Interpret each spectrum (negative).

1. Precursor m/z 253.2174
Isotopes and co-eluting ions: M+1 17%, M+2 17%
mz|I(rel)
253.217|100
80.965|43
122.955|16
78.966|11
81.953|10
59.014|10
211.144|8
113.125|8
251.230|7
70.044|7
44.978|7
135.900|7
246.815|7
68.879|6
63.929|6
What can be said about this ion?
Tentative composition C16H29O2-. May be an in-source fragment. Eluted at 1.2 min. Energy setting: 35.

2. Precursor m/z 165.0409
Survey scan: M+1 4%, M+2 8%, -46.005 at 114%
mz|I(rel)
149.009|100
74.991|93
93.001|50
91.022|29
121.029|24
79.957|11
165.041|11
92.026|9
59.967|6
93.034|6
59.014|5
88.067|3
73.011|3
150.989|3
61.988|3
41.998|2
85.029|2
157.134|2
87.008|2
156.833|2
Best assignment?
Fragments with one fitting formula: 59.014 C2H3O2-. Eluted at 1.5 min. Energy setting: 35.

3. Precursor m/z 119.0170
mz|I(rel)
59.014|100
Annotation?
Tentative composition C4H7O2S-. Another ion of the same compound would help confirm this. The spectrum may be mixed. Eluted at 4.1 min. Energy setting: 35.

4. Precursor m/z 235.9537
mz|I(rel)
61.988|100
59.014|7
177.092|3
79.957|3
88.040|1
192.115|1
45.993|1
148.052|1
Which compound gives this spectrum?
Ranked ion formulas (unconfirmed): C5H3ClN3O4S- (75% of fragment height). Eluted at 8.1 min. Energy setting: 35.

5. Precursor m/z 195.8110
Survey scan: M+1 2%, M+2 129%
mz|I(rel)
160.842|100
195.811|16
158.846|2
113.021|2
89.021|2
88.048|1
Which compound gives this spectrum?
Reads as inorganic or metal-containing ion. Eluted at 9.1 min. Energy setting: 35.

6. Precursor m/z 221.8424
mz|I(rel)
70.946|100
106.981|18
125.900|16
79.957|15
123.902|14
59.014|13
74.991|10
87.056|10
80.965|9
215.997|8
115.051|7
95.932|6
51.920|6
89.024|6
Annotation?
Reads as inorganic or metal-containing ion. The spectrum may be mixed. Eluted at 9.2 min. Energy setting: 35.

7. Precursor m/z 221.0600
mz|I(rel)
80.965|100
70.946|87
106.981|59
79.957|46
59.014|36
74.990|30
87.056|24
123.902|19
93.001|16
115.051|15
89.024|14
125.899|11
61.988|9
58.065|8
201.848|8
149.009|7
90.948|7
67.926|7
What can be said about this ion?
Fragments with one fitting formula: 115.051 C4H7N2O2-, 89.024 C3H5O3-, 87.056 C3H7N2O-, 59.014 C2H3O2-. The spectrum may be mixed. Eluted at 9.3 min. Energy setting: 35.

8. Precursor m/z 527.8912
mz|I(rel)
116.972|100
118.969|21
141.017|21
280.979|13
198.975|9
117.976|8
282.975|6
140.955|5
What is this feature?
Reads as inorganic or metal-containing ion. Eluted at 10.5 min. Energy setting: 35.

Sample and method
Species: Homo sapiens
Acquired on: Thermo Orbitrap Fusion Lumos Tribrid
Preparation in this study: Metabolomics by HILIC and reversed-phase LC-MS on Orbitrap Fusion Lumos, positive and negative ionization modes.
Run details: treatment: rapamycin (mTOR inhibitor); health: leukemia, short-term responder to CD19 CAR T therapy; material: CAR-T cells; method: HILIC negative mode; outcome: Short term responders
Title: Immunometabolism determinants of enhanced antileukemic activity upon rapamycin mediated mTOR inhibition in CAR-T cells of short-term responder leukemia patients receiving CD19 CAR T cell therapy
